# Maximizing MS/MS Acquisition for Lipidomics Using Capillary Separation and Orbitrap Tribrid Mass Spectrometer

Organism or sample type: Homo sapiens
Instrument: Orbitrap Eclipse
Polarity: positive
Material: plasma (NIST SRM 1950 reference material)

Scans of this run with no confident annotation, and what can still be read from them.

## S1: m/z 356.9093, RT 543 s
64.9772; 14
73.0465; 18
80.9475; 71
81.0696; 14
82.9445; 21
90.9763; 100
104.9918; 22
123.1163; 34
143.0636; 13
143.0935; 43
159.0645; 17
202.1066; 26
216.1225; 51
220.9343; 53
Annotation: Small ions: 123.1163 C9H15+, 81.0696 C6H9+. Formula: undetermined. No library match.

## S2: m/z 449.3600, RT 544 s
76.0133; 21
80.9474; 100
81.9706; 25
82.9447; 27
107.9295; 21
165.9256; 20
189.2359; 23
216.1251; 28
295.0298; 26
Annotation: The ion is C26H50NaO4+. This ion alone may not settle the call. Much of the strong signal is not assigned to this ion.

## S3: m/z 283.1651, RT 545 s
55.0177; 13 "C3H3O+"
80.9475; 5
88.0753; 52 "C4H10NO+ loss of C10H13NO3"
142.0856; 100 "C7H12NO2+ loss of C7H11NO2"
Annotation: Tentative composition C14H23N2O4+.
